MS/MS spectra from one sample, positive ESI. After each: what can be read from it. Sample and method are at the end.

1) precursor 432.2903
moz 432.289, y 100, ann precursor
moz 134.060, y 65, ann C8H8NO+
moz 106.065, y 32, ann C7H8N+
moz 150.055, y 13, ann C8H8NO2+
moz 159.117, y 11, ann C12H15+
moz 174.091, y 9, ann C11H12NO+
moz 119.086, y 5, ann C9H11+
moz 93.069, y 5, ann C7H9+
ID: Best ion formula, uncertain: C29H38NO2+. Confidence 0.87. Retention time: 13.2 min.
Structure candidates for C29H37NO2 [M+H]+, most likely first: Aglepristone, CC=CC1(O)CCC2C3CCC4=CC(=O)CCC4=C3C(c3ccc(N(C)C)cc3)CC21C 16% | CC#CC1(O)CCC2C3CCC4=CC(=O)CCC4(C)C3C(c3ccc(NC)cc3)CC21C 4% | CC1CC2=CC(=O)CCC2C2CCC3(C)C(CCC3(O)C#Cc3ccc(N(C)C)cc3)C12 3% | C#CC1(O)CCC2C3CCC4=CC(=O)CCC4(C)C3C(c3ccc(N(C)C)cc3)CC21C 3% | not listed 74%

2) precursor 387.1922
moz 175.015, y 100
moz 331.130, y 65, ann C17H19N2O5+ loss of C4H8
moz 387.193, y 49, ann precursor
moz 83.049, y 8, ann C5H7O+
moz 231.078, y 6, ann C12H11N2O3+ loss of C9H16O2
moz 119.049, y 5, ann C8H7O+
ID: Best ion formula, uncertain: C21H27N2O5+. This scan alone may not settle the call. Confidence 0.73. Retention time: 10.0 min.

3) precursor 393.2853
moz 376.259, y 100, ann C21H34N3O3+ loss of NH3
moz 302.186, y 20
moz 292.201, y 12, ann C16H26N3O2+ loss of C5H11NO
moz 209.128, y 5, ann C11H17N2O2+ loss of C10H20N2O
ID: [M+NH4]+ of C21H33N3O3; best candidate, uncertain: CC(C)(C)C(=O)Nc1cc(NC(=O)C(C)(C)C)cc(NC(=O)C(C)(C)C)c1. Class: Benzene and substituted derivatives. Confidence 0.65. Retention time: 9.5 min.
Structure candidates for C21H33N3O3 [M+NH4]+, most likely first: CC(C)(C)C(=O)Nc1cc(NC(=O)C(C)(C)C)cc(NC(=O)C(C)(C)C)c1 65% | N-[3,5-bis(2-methylbutanoylamino)phenyl]-2-methylbutanamide, CCC(C)C(=O)Nc1cc(NC(=O)C(C)CC)cc(NC(=O)C(C)CC)c1 5% | not listed 30%

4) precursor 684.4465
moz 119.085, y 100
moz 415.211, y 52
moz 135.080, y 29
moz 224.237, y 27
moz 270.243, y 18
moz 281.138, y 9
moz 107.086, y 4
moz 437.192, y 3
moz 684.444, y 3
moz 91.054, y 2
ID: Candidate ion formulas, none certain: C40H62NO8+ 0.09. Retention time: 9.8 min.

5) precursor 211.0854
moz 211.086, y 100, ann precursor
moz 169.075, y 55, ann C11H9N2+ loss of C2H2O
moz 193.075, y 51, ann C13H9N2+ loss of H2O
moz 167.060, y 11, ann C11H7N2+ loss of C2H4O
moz 115.054, y 3, ann C9H7+ loss of C4H4N2O
moz 70.065, y 2
moz 140.050, y 2
moz 183.054, y 1
ID: [M+H]+ of C13H10N2O, probably 1-acetyl beta carboline, CC(=O)c1nccc2c1[nH]c1ccccc12. Confidence 0.74. Retention time: 7.6 min.
Structure candidates for C13H10N2O [M+H]+, most likely first: 1-acetyl beta carboline, CC(=O)c1nccc2c1[nH]c1ccccc12 74% | 1-(3H-benzo[e]benzimidazol-2-yl)ethanone, CC(=O)c1nc2c(ccc3ccccc32)[nH]1 5% | not listed 21%

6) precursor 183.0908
moz 183.091, y 100, ann precursor
moz 115.053, y 19, ann C9H7+ loss of C3H4N2
moz 142.065, y 4, ann C10H8N+ loss of C2H3N
ID: [M+H]+ of C12H10N2; a weak lead is Harman, Cc1nccc2c1[nH]c1ccccc12 or something close to it. Confidence 0.54. Retention time: 3.9 min.
Structure candidates for C12H10N2 [M+H]+, most likely first: Harman, Cc1nccc2c1[nH]c1ccccc12 27% | 2-methyl-1H-benzo[f]benzimidazole, Cc1nc2cc3ccccc3cc2[nH]1 10% | 2-methyl-3H-benzo[e]benzimidazole, Cc1nc2c(ccc3ccccc32)[nH]1 8% | Marinoquinoline A, Cc1nc2ccccc2c2cc[nH]c12 3% | not listed 52%

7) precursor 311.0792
moz 311.080, y 100, ann precursor
moz 156.076, y 48, ann C6H10N3O2+ loss of C6H5NO2S
moz 108.044, y 36, ann C6H6NO+
moz 154.062, y 5, ann C6H8N3O2+ loss of C6H7NO2S
ID: [M+H]+ of C12H14N4O4S, probably Sulfadimethoxine, COc1cc(NS(=O)(=O)c2ccc(N)cc2)nc(OC)n1. Class: Benzene and substituted derivatives. Confidence 0.81. Retention time: 6.1 min.
Structure candidates for C12H14N4O4S [M+H]+, most likely first: Sulfadimethoxine, COc1cc(NS(=O)(=O)c2ccc(N)cc2)nc(OC)n1 81% | Sulfadoxine, COc1ncnc(NS(=O)(=O)c2ccc(N)cc2)c1OC 10% | sulphamoprine, COc1cc(OC)nc(NS(=O)(=O)c2ccc(N)cc2)n1 6% | not listed 3%

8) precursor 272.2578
moz 226.253, y 100, ann C15H32N+ loss of CH2O2
moz 272.258, y 38, ann precursor
moz 227.256, y 17
moz 83.086, y 5, ann C6H11+ loss of C10H23NO2
moz 97.101, y 3
moz 69.070, y 2
ID: [M+H]+ of C16H33NO2; a weak lead is 2-aminohexadecanoic acid, CCCCCCCCCCCCCCC(N)C(=O)O or something close to it. Class: Carboxylic acids and derivatives. Confidence 0.53. Retention time: 10.6 min.
Structure candidates for C16H33NO2 [M+H]+, most likely first: 2-aminohexadecanoic acid, CCCCCCCCCCCCCCC(N)C(=O)O 53% | not listed 47%

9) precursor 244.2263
moz 198.221, y 100, ann C13H28N+ loss of CH2O2
moz 244.227, y 20, ann precursor
moz 120.080, y 12
moz 83.085, y 5, ann C6H11+ loss of C8H19NO2
ID: C14H30NO2+; most likely C14H29NO2 as [M+H]+. No structure assigned. Class: Carboxylic acids and derivatives. Confidence 0.86. Retention time: 9.3 min.
Structure candidates for C14H29NO2 [M+H]+, most likely first: 2-Amino-tetradecanoic acid, CCCCCCCCCCCCC(N)C(=O)O 45% | CC(C)CCCCCCCCCC(N)C(=O)O (in silico) 6% | not listed 49%

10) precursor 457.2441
moz 261.123, y 100, ann C14H17N2O3+ loss of C10H16N2O2
moz 197.128, y 37, ann C10H17N2O2+
moz 136.076, y 12, ann C8H10NO+
moz 70.065, y 6, ann C4H8N+
moz 155.081, y 5, ann C7H11N2O2+
ID: [M+H]+ of C24H32N4O5; a weak lead is Mabetailiamide, CC(C)C1NC(=O)C2CCCN2C(=O)C(Cc2ccc(O)cc2)NC(=O)C2CCCN2C1=O or something close to it. Class: Carboxylic acids and derivatives. Confidence 0.59. Retention time: 1.9 min.
Structure candidates for C24H32N4O5 [M+H]+, most likely first: Mabetailiamide, CC(C)C1NC(=O)C2CCCN2C(=O)C(Cc2ccc(O)cc2)NC(=O)C2CCCN2C1=O 59% | not listed 41%

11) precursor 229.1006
moz 181.097, y 100, ann C9H13N2O2+ loss of CH4S
moz 125.071, y 35, ann C6H9N2O+ loss of C4H8OS
moz 229.100, y 11, ann precursor
moz 70.065, y 5, ann C4H8N+ loss of C6H9NO2S
ID: [M+H]+ of C10H16N2O2S; a weak lead is cyclo(methionylpropyl), CSCCC1NC(=O)C2CCCN2C1=O or something close to it. Confidence 0.60. Retention time: 1.1 min.
Structure candidates for C10H16N2O2S [M+H]+, most likely first: cyclo(methionylpropyl), CSCCC1NC(=O)C2CCCN2C1=O 60% | not listed 40%

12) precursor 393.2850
moz 376.259, y 100, ann C21H34N3O3+ loss of NH3
moz 302.186, y 22
moz 292.200, y 11, ann C16H26N3O2+ loss of C5H11NO
moz 216.612, y 10
moz 207.606, y 2
ID: [M+NH4]+ of C21H33N3O3; best candidate, uncertain: CC(C)(C)C(=O)Nc1cc(NC(=O)C(C)(C)C)cc(NC(=O)C(C)(C)C)c1. Confidence 0.65. Retention time: 9.5 min.
Structure candidates for C21H33N3O3 [M+NH4]+, most likely first: CC(C)(C)C(=O)Nc1cc(NC(=O)C(C)(C)C)cc(NC(=O)C(C)(C)C)c1 65% | not listed 35%

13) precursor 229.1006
moz 181.097, y 100, ann C9H13N2O2+ loss of CH4S
moz 125.071, y 37, ann C6H9N2O+ loss of C4H8OS
moz 229.101, y 12, ann precursor
moz 70.066, y 5, ann C4H8N+ loss of C6H9NO2S
ID: [M+H]+ of C10H16N2O2S; a weak lead is cyclo(methionylpropyl), CSCCC1NC(=O)C2CCCN2C1=O or something close to it. Confidence 0.60. Retention time: 2.3 min.
Structure candidates for C10H16N2O2S [M+H]+, most likely first: cyclo(methionylpropyl), CSCCC1NC(=O)C2CCCN2C1=O 60% | not listed 40%

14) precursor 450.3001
moz 134.060, y 100, ann C8H8NO+
moz 450.299, y 92, ann precursor
moz 150.055, y 70, ann C8H8NO2+
moz 432.289, y 64, ann C29H38NO2+ loss of H2O
moz 106.065, y 32, ann C7H8N+
moz 107.086, y 9, ann C8H11+
moz 174.091, y 8, ann C11H12NO+
moz 146.097, y 8, ann C10H12N+
moz 93.070, y 8, ann C7H9+
moz 121.101, y 8, ann C9H13+
moz 160.113, y 8, ann C11H14N+
moz 81.070, y 7, ann C6H9+
moz 188.107, y 7, ann C12H14NO+
moz 119.086, y 7, ann C9H11+
moz 256.168, y 5, ann C17H22NO+ loss of C12H18O2
moz 200.108, y 5, ann C13H14NO+
moz 145.099, y 5
moz 123.080, y 4, ann C8H11O+
moz 131.086, y 4
moz 336.232, y 3
moz 175.111, y 3
moz 186.091, y 2
moz 214.122, y 2
moz 172.074, y 2
moz 167.106, y 1
ID: Best ion formula, uncertain: C29H40NO3+. Confidence 0.70. Retention time: 13.2 min.

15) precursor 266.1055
moz 182.049, y 100, ann C6H8N5S+ loss of C5H8O
moz 266.106, y 71, ann precursor
moz 134.046, y 24, ann C5H4N5+ loss of C6H12OS
moz 217.097, y 4
ID: Best ion formula, uncertain: C11H16N5OS+. Class: Imidazopyrimidines. Confidence 0.53. Retention time: 4.9 min.
Structure candidates for C11H15N5OS [M+H]+, most likely first: CSc1nc(NCC=C(C)CO)c2[nH]cnc2n1 34% | C=C(C)CC(O)Nc1nc(SC)nc2nc[nH]c12 6% | 2-methylsulfanyl-9-(oxan-2-yl)purin-6-amine, CSc1nc(N)c2ncn(C3CCCCO3)c2n1 5% | not listed 55%

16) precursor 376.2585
moz 376.259, y 100, ann precursor
moz 292.201, y 19, ann C16H26N3O2+ loss of C5H8O
moz 302.186, y 16, ann C17H24N3O2+ loss of C4H10O
moz 209.128, y 16, ann C11H17N2O2+ loss of C10H17NO
moz 275.175, y 9, ann C16H23N2O2+ loss of C5H11NO
moz 218.129, y 8, ann C12H16N3O+ loss of C9H18O2
moz 125.071, y 3, ann C6H9N2O+
moz 210.130, y 2
moz 191.117, y 2, ann C11H15N2O+ loss of C10H19NO2
moz 358.248, y 1
ID: [M+H]+ of C21H33N3O3; best candidate, uncertain: CC(C)(C)C(=O)Nc1cc(NC(=O)C(C)(C)C)cc(NC(=O)C(C)(C)C)c1. Class: Benzene and substituted derivatives. Confidence 0.69. Retention time: 9.5 min.
Structure candidates for C21H33N3O3 [M+H]+, most likely first: CC(C)(C)C(=O)Nc1cc(NC(=O)C(C)(C)C)cc(NC(=O)C(C)(C)C)c1 69% | not listed 31%

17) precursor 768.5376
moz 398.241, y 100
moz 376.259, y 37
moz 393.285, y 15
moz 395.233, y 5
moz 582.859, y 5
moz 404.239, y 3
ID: Best ion formula, uncertain: C42H70N7O6+. This ion alone may not settle the call. Confidence 0.56. Retention time: 9.6 min.

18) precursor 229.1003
moz 181.097, y 100, ann C9H13N2O2+ loss of CH4S
moz 125.071, y 32, ann C6H9N2O+ loss of C4H8OS
moz 229.101, y 11, ann precursor
moz 70.066, y 5, ann C4H8N+ loss of C6H9NO2S
ID: [M+H]+ of C10H16N2O2S; a weak lead is cyclo(methionylpropyl), CSCCC1NC(=O)C2CCCN2C1=O or something close to it. Confidence 0.60. Retention time: 1.8 min.
Structure candidates for C10H16N2O2S [M+H]+, most likely first: cyclo(methionylpropyl), CSCCC1NC(=O)C2CCCN2C1=O 60% | not listed 40%

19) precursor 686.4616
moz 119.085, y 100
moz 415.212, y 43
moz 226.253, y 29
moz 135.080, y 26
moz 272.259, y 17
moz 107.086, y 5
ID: Candidate ion formulas, none certain: C40H64NO8+ 0.14. Retention time: 10.7 min.

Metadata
Sample origin: Burkholderia multivorans
MS platform: impact II
Strain: CF1
Time: 48 h
Extract: ethyl acetate
Treatment: untreated control
Medium: LB
Data set: Molecular Networking Example Dataset - Burkholderia LB
Tags: Burkholderia, ornibactin
